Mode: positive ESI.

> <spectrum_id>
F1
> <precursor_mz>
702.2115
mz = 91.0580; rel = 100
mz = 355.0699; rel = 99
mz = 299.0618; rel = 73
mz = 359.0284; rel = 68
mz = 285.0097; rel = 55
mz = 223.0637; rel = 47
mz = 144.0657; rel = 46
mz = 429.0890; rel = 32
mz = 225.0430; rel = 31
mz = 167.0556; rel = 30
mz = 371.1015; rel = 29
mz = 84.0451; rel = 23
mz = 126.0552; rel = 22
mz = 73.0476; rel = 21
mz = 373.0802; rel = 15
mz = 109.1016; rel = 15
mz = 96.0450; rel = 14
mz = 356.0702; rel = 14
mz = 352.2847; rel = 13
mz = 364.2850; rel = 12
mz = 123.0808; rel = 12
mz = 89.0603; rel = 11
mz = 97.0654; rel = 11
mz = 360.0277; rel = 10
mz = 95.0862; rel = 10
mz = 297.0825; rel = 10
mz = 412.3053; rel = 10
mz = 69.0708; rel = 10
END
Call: Reads as siloxane background ion. It comes off at 12.2 min.

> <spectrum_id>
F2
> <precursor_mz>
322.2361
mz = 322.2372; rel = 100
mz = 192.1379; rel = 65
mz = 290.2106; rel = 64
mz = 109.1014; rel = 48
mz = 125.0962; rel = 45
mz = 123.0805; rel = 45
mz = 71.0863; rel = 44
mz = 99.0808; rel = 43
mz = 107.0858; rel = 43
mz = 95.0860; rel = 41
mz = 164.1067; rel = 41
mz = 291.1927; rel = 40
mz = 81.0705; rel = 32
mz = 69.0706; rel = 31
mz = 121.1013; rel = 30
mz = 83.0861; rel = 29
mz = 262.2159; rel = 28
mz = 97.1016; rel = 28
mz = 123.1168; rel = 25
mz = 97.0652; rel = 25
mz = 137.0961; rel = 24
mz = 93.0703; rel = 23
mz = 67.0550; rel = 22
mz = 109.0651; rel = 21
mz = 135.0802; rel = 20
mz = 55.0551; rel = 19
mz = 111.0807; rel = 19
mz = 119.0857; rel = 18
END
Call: Mass differences fit C2H4O2 to 262.2159. Low-mass fragments fit 109.1014 C8H13+, 107.0858 C8H11+, 99.0808 C6H11O+, 97.1016 C7H13+, 97.0652 C6H9O+, 95.0860 C7H11+, 93.0703 C7H9+, 83.0861 C6H11+, 81.0705 C6H9+, 71.0863 C5H11+, 69.0706 C5H9+, 67.0550 C5H7+, 55.0551 C4H7+. No confident formula. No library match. It comes off at 12.3 min.

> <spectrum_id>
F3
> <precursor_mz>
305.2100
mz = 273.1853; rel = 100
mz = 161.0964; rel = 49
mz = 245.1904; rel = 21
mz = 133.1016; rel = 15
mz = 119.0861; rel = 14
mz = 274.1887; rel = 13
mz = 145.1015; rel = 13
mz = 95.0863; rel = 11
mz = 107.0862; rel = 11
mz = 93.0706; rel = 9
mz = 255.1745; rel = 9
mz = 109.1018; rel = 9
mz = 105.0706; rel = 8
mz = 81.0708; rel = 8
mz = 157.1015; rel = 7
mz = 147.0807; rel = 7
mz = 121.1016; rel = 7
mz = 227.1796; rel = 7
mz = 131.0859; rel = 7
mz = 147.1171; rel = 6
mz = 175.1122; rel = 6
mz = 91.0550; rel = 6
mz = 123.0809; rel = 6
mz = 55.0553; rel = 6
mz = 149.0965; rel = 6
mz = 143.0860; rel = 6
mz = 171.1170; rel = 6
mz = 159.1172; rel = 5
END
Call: The ion is C19H29O3+. It comes off at 12.3 min.

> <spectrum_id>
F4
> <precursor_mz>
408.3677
mz = 89.0605; rel = 100
mz = 195.1231; rel = 84; ion = C8H19O5+
mz = 133.0863; rel = 48
mz = 109.1018; rel = 21; ion = C8H13+
mz = 123.0809; rel = 17
mz = 69.0709; rel = 17; ion = C5H9+
mz = 95.0863; rel = 15; ion = C7H11+
mz = 97.0655; rel = 11; ion = C6H9O+
mz = 123.1173; rel = 11
mz = 57.0710; rel = 11; ion = C4H9+
mz = 121.1018; rel = 10
mz = 107.0709; rel = 10; ion = C4H11O3+
mz = 83.0864; rel = 9; ion = C6H11+
mz = 149.0236; rel = 9
mz = 71.0866; rel = 9; ion = C5H11+
mz = 81.0708; rel = 9; ion = C6H9+
mz = 151.0968; rel = 9; ion = C6H15O4+
mz = 177.1126; rel = 9
mz = 113.0603; rel = 8; ion = C6H9O2+
mz = 137.0964; rel = 7
mz = 99.0447; rel = 7; ion = C5H7O2+
mz = 107.0861; rel = 7; ion = C8H11+
mz = 101.0604; rel = 7; ion = C5H9O2+
mz = 111.0811; rel = 6; ion = C7H11O+
mz = 125.0966; rel = 6
mz = 111.1174; rel = 6; ion = C8H15+
mz = 137.1326; rel = 6; ion = C10H17+
mz = 135.1171; rel = 6
END
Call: C22H50NO5+; most likely C22H46O5 as [M+NH4]+. No structure assigned. A better scan would help confirm this. It comes off at 12.3 min.
Possible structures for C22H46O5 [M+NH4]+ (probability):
- 0.19 2-[2-[2-(2-tetradecoxyethoxy)ethoxy]ethoxy]ethanol, CCCCCCCCCCCCCCOCCOCCOCCOCCO
- 0.81 not listed

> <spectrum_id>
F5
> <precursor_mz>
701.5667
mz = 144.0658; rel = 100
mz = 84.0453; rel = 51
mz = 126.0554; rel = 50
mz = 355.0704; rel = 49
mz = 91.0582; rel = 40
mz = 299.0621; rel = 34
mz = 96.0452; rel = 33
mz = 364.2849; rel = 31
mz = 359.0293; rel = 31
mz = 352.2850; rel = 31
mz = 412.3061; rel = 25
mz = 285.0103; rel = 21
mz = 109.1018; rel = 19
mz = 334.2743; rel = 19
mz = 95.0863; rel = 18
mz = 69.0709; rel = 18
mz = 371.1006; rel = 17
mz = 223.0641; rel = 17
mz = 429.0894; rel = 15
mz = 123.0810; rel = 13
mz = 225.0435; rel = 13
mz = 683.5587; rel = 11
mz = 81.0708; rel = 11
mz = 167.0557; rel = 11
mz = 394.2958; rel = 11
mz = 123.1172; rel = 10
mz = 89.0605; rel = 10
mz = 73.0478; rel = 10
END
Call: Low-mass fragments fit 109.1018 C8H13+, 96.0452 C5H6NO+, 95.0863 C7H11+, 89.0605 C4H9O2+, 84.0453 C4H6NO+, 81.0708 C6H9+, 69.0709 C5H9+. No confident formula. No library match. It comes off at 12.3 min.

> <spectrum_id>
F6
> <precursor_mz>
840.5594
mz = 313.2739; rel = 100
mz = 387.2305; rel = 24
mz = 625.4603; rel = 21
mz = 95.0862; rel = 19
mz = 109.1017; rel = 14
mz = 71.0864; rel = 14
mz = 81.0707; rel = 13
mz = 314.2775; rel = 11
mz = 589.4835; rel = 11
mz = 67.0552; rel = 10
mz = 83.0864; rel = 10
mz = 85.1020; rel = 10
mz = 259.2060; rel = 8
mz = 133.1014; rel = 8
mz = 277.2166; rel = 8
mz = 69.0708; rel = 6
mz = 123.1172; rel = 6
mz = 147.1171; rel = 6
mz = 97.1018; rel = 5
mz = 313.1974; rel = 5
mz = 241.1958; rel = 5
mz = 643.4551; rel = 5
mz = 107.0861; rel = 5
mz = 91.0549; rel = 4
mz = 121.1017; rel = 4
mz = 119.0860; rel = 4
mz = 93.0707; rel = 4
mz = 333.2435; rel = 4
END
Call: Low-mass fragments fit 109.1017 C8H13+, 97.1018 C7H13+, 95.0862 C7H11+, 85.1020 C6H13+, 83.0864 C6H11+, 81.0707 C6H9+, 71.0864 C5H11+, 69.0708 C5H9+, 67.0552 C5H7+. No confident formula. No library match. It comes off at 12.4 min.

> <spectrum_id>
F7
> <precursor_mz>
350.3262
mz = 151.0970; rel = 100; ion = C6H15O4+
mz = 89.0606; rel = 99
mz = 109.1019; rel = 38; ion = C8H13+
mz = 123.0811; rel = 36
mz = 95.0863; rel = 28; ion = C7H11+
mz = 123.1174; rel = 19
mz = 97.0656; rel = 19; ion = C6H9O+
mz = 69.0709; rel = 19; ion = C5H9+
mz = 121.1017; rel = 17
mz = 81.0709; rel = 16; ion = C6H9+
mz = 83.0865; rel = 15; ion = C6H11+
mz = 99.0449; rel = 14; ion = C5H7O2+
mz = 107.0862; rel = 13; ion = C8H11+
mz = 109.0655; rel = 12; ion = C7H9O+
mz = 137.0966; rel = 12
mz = 71.0866; rel = 12; ion = C5H11+
mz = 319.1901; rel = 12
mz = 133.0864; rel = 11
mz = 57.0710; rel = 11; ion = C4H9+
mz = 287.1653; rel = 11
mz = 101.0604; rel = 11; ion = C5H9O2+
mz = 111.0812; rel = 10; ion = C7H11O+
mz = 125.0966; rel = 10
mz = 85.0658; rel = 10; ion = C5H9O+
mz = 113.0604; rel = 9; ion = C6H9O2+
mz = 93.0707; rel = 9; ion = C7H9+
mz = 119.0861; rel = 9; ion = C9H11+
mz = 99.0812; rel = 9; ion = C6H11O+
END
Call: Tentatively 2-[2-(2-tridecoxyethoxy)ethoxy]ethanol, CCCCCCCCCCCCCOCCOCCOCCO or a related isomer (C19H40O4, [M+NH4]+). It comes off at 12.4 min.
Possible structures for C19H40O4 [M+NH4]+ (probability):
- 0.38 2-[2-(2-tridecoxyethoxy)ethoxy]ethanol, CCCCCCCCCCCCCOCCOCCOCCO
- 0.05 2-[2-(2-tridecan-2-yloxyethoxy)ethoxy]ethanol, CCCCCCCCCCCC(C)OCCOCCOCCO
- 0.04 2-[2-[2-(11-methyldodecoxy)ethoxy]ethoxy]ethanol, CC(C)CCCCCCCCCCOCCOCCOCCO
- 0.53 not listed

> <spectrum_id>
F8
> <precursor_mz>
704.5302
mz = 510.4897; rel = 100; ion = C32H64NO3+
mz = 284.2956; rel = 32
mz = 266.2849; rel = 29
mz = 528.5001; rel = 22
mz = 511.4930; rel = 18
mz = 60.0455; rel = 15; ion = C2H6NO+
mz = 244.2278; rel = 13; ion = C14H30NO2+
mz = 95.0863; rel = 10; ion = C7H11+
mz = 81.0709; rel = 10; ion = C6H9+
mz = 492.4790; rel = 9
mz = 83.0865; rel = 8; ion = C6H11+
mz = 109.1019; rel = 7; ion = C8H13+
mz = 69.0709; rel = 7; ion = C5H9+
mz = 67.0553; rel = 6; ion = C5H7+
mz = 97.1020; rel = 6; ion = C7H13+
mz = 254.2847; rel = 5
mz = 529.5027; rel = 4
mz = 57.0710; rel = 4
mz = 123.1174; rel = 3
mz = 70.0661; rel = 3
mz = 55.0553; rel = 3
mz = 111.1175; rel = 3
mz = 285.2991; rel = 3
mz = 686.5194; rel = 3
mz = 267.2885; rel = 3
mz = 123.0810; rel = 2
mz = 71.0865; rel = 2
END
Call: Tentatively Alpha-Galactouronosylceramide II, CCCCCCCCCCCCCCCC(O)C(COC1OC(C(=O)O)C(O)C(O)C1O)NC(=O)C(O)CCCCCCCCCCCC or a related isomer (C38H73NO10, [M+H]+). It comes off at 12.4 min.
Possible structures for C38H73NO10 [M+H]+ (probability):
- 0.69 Alpha-Galactouronosylceramide II, CCCCCCCCCCCCCCCC(O)C(COC1OC(C(=O)O)C(O)C(O)C1O)NC(=O)C(O)CCCCCCCCCCCC
- 0.31 not listed

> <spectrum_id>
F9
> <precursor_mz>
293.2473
mz = 81.0709; rel = 100; ion = C6H9+
mz = 95.0864; rel = 98; ion = C7H11+
mz = 109.1019; rel = 65; ion = C8H13+
mz = 67.0553; rel = 59; ion = C5H7+
mz = 123.0810; rel = 57
mz = 121.1018; rel = 40
mz = 123.1174; rel = 36
mz = 107.0863; rel = 33; ion = C8H11+
mz = 69.0709; rel = 30; ion = C5H9+
mz = 93.0708; rel = 28; ion = C7H9+
mz = 293.2489; rel = 27; ion = C19H33O2+ (precursor)
mz = 83.0865; rel = 23; ion = C6H11+
mz = 135.1172; rel = 22
mz = 119.0861; rel = 21; ion = C9H11+
mz = 260.1651; rel = 20
mz = 137.0965; rel = 19
mz = 149.1331; rel = 18; ion = C11H17+
mz = 133.1019; rel = 18
mz = 57.0710; rel = 18; ion = C4H9+
mz = 137.1330; rel = 17; ion = C10H17+
mz = 97.0656; rel = 17; ion = C6H9O+
mz = 151.1122; rel = 15; ion = C10H15O+
mz = 109.0655; rel = 15; ion = C7H9O+
mz = 159.1174; rel = 15; ion = C12H15+
mz = 55.0553; rel = 14; ion = C4H7+
mz = 125.0967; rel = 14
mz = 99.0813; rel = 14; ion = C6H11O+
mz = 79.0552; rel = 13; ion = C6H7+
END
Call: A weak lead: FA 18:3 methyl ester, C19H32O2, [M+H]+. It comes off at 12.4 min.

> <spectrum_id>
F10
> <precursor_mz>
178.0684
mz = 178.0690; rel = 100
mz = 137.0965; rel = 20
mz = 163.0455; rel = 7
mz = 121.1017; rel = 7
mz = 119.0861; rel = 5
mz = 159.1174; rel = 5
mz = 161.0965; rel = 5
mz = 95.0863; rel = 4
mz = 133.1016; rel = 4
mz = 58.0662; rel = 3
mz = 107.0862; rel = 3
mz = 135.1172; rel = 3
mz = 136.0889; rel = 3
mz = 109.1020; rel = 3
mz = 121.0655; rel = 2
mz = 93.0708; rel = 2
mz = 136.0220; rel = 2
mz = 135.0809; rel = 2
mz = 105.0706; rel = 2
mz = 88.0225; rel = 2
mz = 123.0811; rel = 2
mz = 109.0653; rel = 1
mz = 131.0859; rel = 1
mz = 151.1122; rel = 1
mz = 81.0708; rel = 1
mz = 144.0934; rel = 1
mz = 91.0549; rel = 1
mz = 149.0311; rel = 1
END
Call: Tentative composition C10H12NS+. This spectrum alone may not be enough to confirm it. It comes off at 12.4 min.

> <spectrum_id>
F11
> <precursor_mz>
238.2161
mz = 238.2168; rel = 100; ion = C15H28NO+ (precursor)
mz = 138.1279; rel = 89; ion = C9H16N+
mz = 121.1016; rel = 37
mz = 123.0809; rel = 28
mz = 100.1127; rel = 16; ion = C6H14N+
mz = 95.0862; rel = 13; ion = C7H11+
mz = 89.0605; rel = 11
mz = 109.1018; rel = 10; ion = C8H13+
mz = 69.0708; rel = 10; ion = C5H9+
mz = 179.1070; rel = 9
mz = 137.0963; rel = 9
mz = 83.0864; rel = 9; ion = C6H11+
mz = 113.0602; rel = 8
mz = 107.0862; rel = 8; ion = C8H11+
mz = 135.1171; rel = 8
mz = 81.0708; rel = 8; ion = C6H9+
mz = 93.0706; rel = 7; ion = C7H9+
mz = 111.0447; rel = 7
mz = 123.1172; rel = 7
mz = 97.0655; rel = 6; ion = C6H9O+
mz = 109.0654; rel = 6; ion = C7H9O+
mz = 181.0862; rel = 6
mz = 139.1315; rel = 6
mz = 97.1019; rel = 5; ion = C7H13+
mz = 111.0811; rel = 5; ion = C7H11O+
mz = 163.1118; rel = 5
mz = 193.1229; rel = 5
mz = 119.0858; rel = 5; ion = C9H11+
END
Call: C15H28NO+; most likely C15H27NO as [M+H]+. No structure assigned. It comes off at 12.4 min.

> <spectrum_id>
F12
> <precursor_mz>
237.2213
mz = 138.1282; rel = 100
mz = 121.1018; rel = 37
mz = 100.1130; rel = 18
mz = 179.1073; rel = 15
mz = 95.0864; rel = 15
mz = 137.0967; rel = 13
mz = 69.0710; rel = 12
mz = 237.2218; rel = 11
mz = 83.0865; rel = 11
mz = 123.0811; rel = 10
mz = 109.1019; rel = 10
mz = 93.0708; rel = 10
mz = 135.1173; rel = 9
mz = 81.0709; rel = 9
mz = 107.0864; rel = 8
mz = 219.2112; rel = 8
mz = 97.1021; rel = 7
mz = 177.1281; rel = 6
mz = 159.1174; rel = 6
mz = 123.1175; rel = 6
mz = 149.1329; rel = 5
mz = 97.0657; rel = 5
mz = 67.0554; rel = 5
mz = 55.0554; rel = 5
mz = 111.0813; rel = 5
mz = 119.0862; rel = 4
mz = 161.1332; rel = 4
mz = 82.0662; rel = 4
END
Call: The ion is C16H29O+. Much of the strong signal is not assigned to this ion. It comes off at 12.4 min.

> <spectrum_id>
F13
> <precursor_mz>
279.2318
mz = 149.0240; rel = 100
mz = 95.0865; rel = 34; ion = C7H11+
mz = 109.1020; rel = 31; ion = C8H13+
mz = 81.0709; rel = 28; ion = C6H9+
mz = 69.0710; rel = 25; ion = C5H9+
mz = 123.0812; rel = 25
mz = 121.1019; rel = 23
mz = 279.2353; rel = 20; ion = C18H31O2+ (precursor)
mz = 57.0710; rel = 20; ion = C4H9+
mz = 107.0864; rel = 18; ion = C8H11+
mz = 83.0866; rel = 16; ion = C6H11+
mz = 67.0553; rel = 16; ion = C5H7+
mz = 137.0966; rel = 15
mz = 93.0708; rel = 15; ion = C7H9+
mz = 97.0657; rel = 15; ion = C6H9O+
mz = 123.1175; rel = 14
mz = 135.1175; rel = 12
mz = 133.1017; rel = 12
mz = 71.0866; rel = 11; ion = C5H11+
mz = 163.1124; rel = 11; ion = C11H15O+
mz = 125.0967; rel = 11
mz = 119.0861; rel = 11; ion = C9H11+
mz = 109.0655; rel = 10; ion = C7H9O+
mz = 149.1333; rel = 10; ion = C11H17+
mz = 111.0813; rel = 9; ion = C7H11O+
mz = 55.0554; rel = 9; ion = C4H7+
mz = 147.1174; rel = 8; ion = C11H15+
mz = 150.0274; rel = 8
END
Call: The ion is C18H31O2+. Possibly formed in the source. It comes off at 12.5 min.

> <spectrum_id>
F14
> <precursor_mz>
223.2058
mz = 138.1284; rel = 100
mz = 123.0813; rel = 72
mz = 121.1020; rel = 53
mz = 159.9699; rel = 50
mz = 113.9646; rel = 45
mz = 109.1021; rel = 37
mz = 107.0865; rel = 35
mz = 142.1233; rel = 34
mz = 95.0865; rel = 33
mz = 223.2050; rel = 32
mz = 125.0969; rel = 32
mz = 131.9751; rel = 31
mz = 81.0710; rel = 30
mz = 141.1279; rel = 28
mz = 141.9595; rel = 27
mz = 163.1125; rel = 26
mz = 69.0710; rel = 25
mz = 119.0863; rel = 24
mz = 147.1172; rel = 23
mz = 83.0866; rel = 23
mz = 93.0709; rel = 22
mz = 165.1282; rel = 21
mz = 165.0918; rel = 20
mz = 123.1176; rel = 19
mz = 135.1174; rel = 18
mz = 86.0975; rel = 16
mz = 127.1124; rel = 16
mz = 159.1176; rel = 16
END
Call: Low-mass fragments fit 127.1124 C8H15O+, 109.1021 C8H13+, 107.0865 C8H11+, 95.0865 C7H11+, 93.0709 C7H9+, 83.0866 C6H11+, 81.0710 C6H9+. No confident formula. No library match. It comes off at 12.6 min.

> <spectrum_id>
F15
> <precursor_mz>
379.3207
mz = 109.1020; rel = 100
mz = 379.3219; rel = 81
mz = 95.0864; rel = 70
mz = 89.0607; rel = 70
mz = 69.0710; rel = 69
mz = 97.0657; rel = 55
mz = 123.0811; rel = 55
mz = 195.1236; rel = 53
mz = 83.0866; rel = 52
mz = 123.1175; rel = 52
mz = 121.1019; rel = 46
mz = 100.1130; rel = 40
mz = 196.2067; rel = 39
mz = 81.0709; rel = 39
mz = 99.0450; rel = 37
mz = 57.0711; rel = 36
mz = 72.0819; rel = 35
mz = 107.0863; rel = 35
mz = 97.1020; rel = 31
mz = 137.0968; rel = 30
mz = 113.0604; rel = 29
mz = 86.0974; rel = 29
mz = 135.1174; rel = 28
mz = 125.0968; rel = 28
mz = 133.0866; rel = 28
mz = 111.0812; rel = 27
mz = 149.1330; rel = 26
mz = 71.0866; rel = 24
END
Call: Low-mass fragments fit 149.1330 C11H17+, 113.0604 C6H9O2+, 111.0812 C7H11O+, 109.1020 C8H13+, 107.0863 C8H11+, 100.1130 C6H14N+, 99.0450 C5H7O2+, 97.1020 C7H13+, 97.0657 C6H9O+, 95.0864 C7H11+, 89.0607 C4H9O2+, 86.0974 C5H12N+, 83.0866 C6H11+, 81.0709 C6H9+, 72.0819 C4H10N+, 71.0866 C5H11+, 69.0710 C5H9+. No confident formula. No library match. It comes off at 12.6 min.

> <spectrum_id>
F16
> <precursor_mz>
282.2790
mz = 125.0967; rel = 100
mz = 251.2012; rel = 83
mz = 95.0864; rel = 77; ion = C7H11+
mz = 121.1018; rel = 71
mz = 81.0709; rel = 68; ion = C6H9+
mz = 109.1019; rel = 62; ion = C8H13+
mz = 135.1173; rel = 56
mz = 205.1957; rel = 52; ion = C15H25+ (C3H11NO lost)
mz = 69.0709; rel = 48; ion = C5H9+
mz = 107.0863; rel = 47; ion = C8H11+
mz = 67.0553; rel = 43; ion = C5H7+
mz = 93.0708; rel = 43; ion = C7H9+
mz = 155.1071; rel = 39
mz = 97.1021; rel = 37; ion = C7H13+
mz = 123.1174; rel = 35
mz = 141.0914; rel = 34
mz = 113.0968; rel = 34; ion = C7H13O+
mz = 83.0865; rel = 32; ion = C6H11+
mz = 233.1907; rel = 29
mz = 55.0190; rel = 28; ion = C3H3O+
mz = 139.1122; rel = 28; ion = C9H15O+
mz = 55.0553; rel = 28; ion = C4H7+
mz = 85.1022; rel = 27; ion = C6H13+
mz = 149.1331; rel = 24; ion = C11H17+
mz = 71.0866; rel = 24; ion = C5H11+
mz = 215.1801; rel = 22
mz = 99.0813; rel = 22; ion = C6H11O+
mz = 79.0552; rel = 22; ion = C6H7+
END
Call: Tentative composition C18H36NO+. Possibly formed in the source. It comes off at 12.6 min.

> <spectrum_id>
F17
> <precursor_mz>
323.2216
mz = 193.1230; rel = 100; ion = C12H17O2+
mz = 291.1960; rel = 22
mz = 165.0917; rel = 20; ion = C10H13O2+
mz = 109.1020; rel = 13; ion = C8H13+
mz = 71.0866; rel = 13; ion = C5H11+
mz = 99.0814; rel = 12; ion = C6H11O+
mz = 95.0864; rel = 11; ion = C7H11+
mz = 123.0811; rel = 10
mz = 107.0863; rel = 10; ion = C8H11+
mz = 121.1018; rel = 9
mz = 81.0709; rel = 9; ion = C6H9+
mz = 194.1263; rel = 9
mz = 138.1281; rel = 9
mz = 69.0710; rel = 8; ion = C5H9+
mz = 125.0967; rel = 8
mz = 179.1073; rel = 7; ion = C11H15O2+
mz = 97.0656; rel = 6; ion = C6H9O+
mz = 123.1175; rel = 6
mz = 67.0553; rel = 6; ion = C5H7+
mz = 83.0865; rel = 6; ion = C6H11+
mz = 93.0708; rel = 6; ion = C7H9+
mz = 97.1020; rel = 6; ion = C7H13+
mz = 137.0965; rel = 5
mz = 245.1904; rel = 5
mz = 171.1021; rel = 5; ion = C9H15O3+
mz = 109.0657; rel = 5; ion = C7H9O+
mz = 113.0605; rel = 5; ion = C6H9O2+
mz = 111.0812; rel = 5; ion = C7H11O+
END
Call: C19H31O4+; most likely C19H30O4 as [M+H]+. No structure assigned. It comes off at 12.7 min.

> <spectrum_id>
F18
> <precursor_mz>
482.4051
mz = 89.0607; rel = 100
mz = 133.0865; rel = 60
mz = 283.1760; rel = 53; ion = C12H27O7+
mz = 109.1019; rel = 18; ion = C8H13+
mz = 177.1128; rel = 17
mz = 95.0865; rel = 14; ion = C7H11+
mz = 83.0865; rel = 12; ion = C6H11+
mz = 57.0710; rel = 12; ion = C4H9+
mz = 97.1020; rel = 11; ion = C7H13+
mz = 69.0710; rel = 11; ion = C5H9+
mz = 125.0968; rel = 11
mz = 123.0810; rel = 10
mz = 123.1175; rel = 10
mz = 71.0867; rel = 10; ion = C5H11+
mz = 81.0709; rel = 9; ion = C6H9+
mz = 121.1018; rel = 8
mz = 107.0863; rel = 7; ion = C8H11+
mz = 97.0656; rel = 7; ion = C6H9O+
mz = 85.1022; rel = 7; ion = C6H13+
mz = 99.0449; rel = 6; ion = C5H7O2+
mz = 137.0966; rel = 5
mz = 189.1132; rel = 5; ion = C9H17O4+
mz = 447.3844; rel = 5
mz = 101.0605; rel = 5; ion = C5H9O2+
mz = 55.0553; rel = 5; ion = C4H7+
mz = 151.1487; rel = 5; ion = C11H19+
mz = 111.0811; rel = 5; ion = C7H11O+
mz = 113.0605; rel = 5; ion = C6H9O2+
END
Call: C25H56NO7+; most likely C25H52O7 as [M+NH4]+. No structure assigned. It comes off at 12.7 min.
Possible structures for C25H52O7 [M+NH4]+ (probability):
- 0.13 CCCCCCCCCCCCCOCCOCCOCCOCCOCCOCCO
- 0.07 CCCCCCCCCCCC(C)OCCOCCOCCOCCOCCOCCO (in silico)
- 0.80 not listed

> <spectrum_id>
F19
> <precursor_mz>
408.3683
mz = 89.0607; rel = 100
mz = 195.1234; rel = 74; ion = C8H19O5+
mz = 133.0865; rel = 45
mz = 222.1496; rel = 10
mz = 107.0711; rel = 10; ion = C4H11O3+
mz = 109.1020; rel = 9; ion = C8H13+
mz = 151.0970; rel = 8; ion = C6H15O4+
mz = 123.0811; rel = 8
mz = 95.0865; rel = 8; ion = C7H11+
mz = 177.1132; rel = 7
mz = 69.0710; rel = 6; ion = C5H9+
mz = 57.0710; rel = 6; ion = C4H9+
mz = 97.0657; rel = 6; ion = C6H9O+
mz = 123.1174; rel = 6
mz = 196.1270; rel = 5
mz = 121.1018; rel = 5
mz = 83.0866; rel = 5; ion = C6H11+
mz = 71.0866; rel = 5; ion = C5H11+
mz = 101.0606; rel = 4; ion = C5H9O2+
mz = 81.0709; rel = 4
mz = 99.0450; rel = 4
mz = 113.0605; rel = 3
mz = 137.0967; rel = 3
mz = 107.0862; rel = 3
mz = 85.1023; rel = 3
mz = 97.1020; rel = 3
mz = 137.1330; rel = 3
mz = 90.0639; rel = 3
END
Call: Tentatively 2-[2-[2-(2-tetradecoxyethoxy)ethoxy]ethoxy]ethanol, CCCCCCCCCCCCCCOCCOCCOCCOCCO or a related isomer (C22H46O5, [M+NH4]+). A better scan would help confirm this. It comes off at 12.7 min.
Possible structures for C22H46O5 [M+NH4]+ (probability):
- 0.59 2-[2-[2-(2-tetradecoxyethoxy)ethoxy]ethoxy]ethanol, CCCCCCCCCCCCCCOCCOCCOCCOCCO
- 0.41 not listed

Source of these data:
Source given for the study: environmental samples
Study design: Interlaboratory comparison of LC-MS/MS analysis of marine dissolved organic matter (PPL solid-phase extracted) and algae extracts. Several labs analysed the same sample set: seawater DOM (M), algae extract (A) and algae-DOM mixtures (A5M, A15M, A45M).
Extract: PPL solid-phase extraction
Method: laboratory 12
Material: algae extract
Title: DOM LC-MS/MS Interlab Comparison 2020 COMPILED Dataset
